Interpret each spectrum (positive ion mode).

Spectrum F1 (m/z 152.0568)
strong (>30%): 135.0303 [C5H3N4O+ (NH3 lost)] 152.0568 [precursor]
medium (5-30%): 110.0348 [C4H4N3O+ (CH2N2 lost)] 136.0360 108.0450 134.0452 110.0601 107.0360 [C4H3N4+ (CH3NO lost)] 128.0448
weak (<5%): 126.0557 80.0244 92.0498 136.0132 80.0488 136.0738 109.0520 93.0081 106.0679
Annotation: The ion is C5H6N5O+. This scan alone may not settle the call. It comes off at 20 s.

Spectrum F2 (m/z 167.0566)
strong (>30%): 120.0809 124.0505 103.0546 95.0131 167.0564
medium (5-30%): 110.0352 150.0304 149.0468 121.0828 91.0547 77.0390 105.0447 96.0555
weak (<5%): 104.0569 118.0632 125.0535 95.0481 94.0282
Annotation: C6H7N4O2+; most likely C6H6N4O2 as [M+H]+. No structure assigned. It comes off at 24 s.

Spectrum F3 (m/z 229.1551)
strong (>30%): 95.0128 [C5H3O2+] 85.0287 [C4H5O2+] 167.0563 142.0861 [C7H12NO2+ (C4H9NO lost)] 229.1548 [precursor]
medium (5-30%): 70.0657 [C4H8N+] 139.0029 126.0918 [C7H12NO+] 114.0657 150.0535 110.0352 124.0392 [C6H6NO2+] 84.0816 [C5H10N+] 96.0802 [C6H10N+] 144.1029 [C7H14NO2+ (C4H7NO lost)] 153.0582 139.0879 152.0478
Annotation: Tentative composition C11H21N2O3+. It comes off at 28 s.

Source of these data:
Source: Homo sapiens
Mass spectrometer: maXis
Treatment: storage in fridge for 24 hours
Material: urine
Project: Urine Storage Study 5.16.22
Tags: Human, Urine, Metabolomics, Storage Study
